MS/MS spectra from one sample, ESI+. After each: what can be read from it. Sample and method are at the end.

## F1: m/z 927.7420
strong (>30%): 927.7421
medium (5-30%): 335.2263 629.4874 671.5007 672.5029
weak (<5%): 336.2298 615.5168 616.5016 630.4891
Ion formula probably C59H100NaO6+. Observed at 15.6 min.

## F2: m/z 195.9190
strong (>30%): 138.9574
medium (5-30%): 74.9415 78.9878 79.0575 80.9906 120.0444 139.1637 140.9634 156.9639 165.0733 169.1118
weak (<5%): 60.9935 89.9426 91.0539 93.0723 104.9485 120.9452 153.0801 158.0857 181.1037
Reads as inorganic or metal-containing ion. This scan alone may not settle the call. Estimated probability 0.71. Observed at 4.7 min.

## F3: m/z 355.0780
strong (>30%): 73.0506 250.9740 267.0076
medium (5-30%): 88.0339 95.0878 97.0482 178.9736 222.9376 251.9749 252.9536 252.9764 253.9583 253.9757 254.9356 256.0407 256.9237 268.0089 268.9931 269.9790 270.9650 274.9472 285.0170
Reads as inorganic or metal-containing ion. This scan alone may not settle the call. Estimated probability 0.78. Observed at 13.1 min.

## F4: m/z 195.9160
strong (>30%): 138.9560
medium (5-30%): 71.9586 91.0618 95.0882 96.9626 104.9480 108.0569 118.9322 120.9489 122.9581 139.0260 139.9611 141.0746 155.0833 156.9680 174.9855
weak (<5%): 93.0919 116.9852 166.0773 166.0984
Reads as inorganic or metal-containing ion. Estimated probability 0.65. Observed at 3.9 min.

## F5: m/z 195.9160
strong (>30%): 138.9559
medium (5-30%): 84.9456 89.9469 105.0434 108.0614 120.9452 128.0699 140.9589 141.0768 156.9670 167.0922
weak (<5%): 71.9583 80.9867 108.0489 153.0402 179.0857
Reads as inorganic or metal-containing ion. Estimated probability 0.80. Observed at 4.3 min.

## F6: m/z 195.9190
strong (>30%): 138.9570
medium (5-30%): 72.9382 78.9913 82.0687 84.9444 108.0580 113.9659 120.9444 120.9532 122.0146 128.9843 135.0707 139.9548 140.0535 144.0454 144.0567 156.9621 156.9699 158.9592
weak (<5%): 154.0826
Reads as inorganic or metal-containing ion. Estimated probability 0.65. Observed at 3.5 min.

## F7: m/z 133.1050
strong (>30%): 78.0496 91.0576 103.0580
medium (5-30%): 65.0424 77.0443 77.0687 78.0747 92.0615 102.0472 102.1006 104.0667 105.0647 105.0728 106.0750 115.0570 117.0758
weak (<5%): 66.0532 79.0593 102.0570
Composition C7H17S+; not identified further. This scan alone may not settle the call. Estimated probability 0.94. Observed at 8.2 min.
Candidates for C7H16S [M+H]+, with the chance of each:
1-ethyl-1-methylthiolane, CCS1(C)CCCC1, p=0.19
1,1-dimethylthiane, CS1(C)CCCCC1, p=0.03
not listed, p=0.78

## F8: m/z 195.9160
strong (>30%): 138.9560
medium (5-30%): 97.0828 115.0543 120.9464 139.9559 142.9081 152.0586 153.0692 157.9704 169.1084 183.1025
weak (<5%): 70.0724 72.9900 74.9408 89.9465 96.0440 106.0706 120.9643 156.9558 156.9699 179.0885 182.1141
Reads as inorganic or metal-containing ion. Estimated probability 0.80. Observed at 3.1 min.
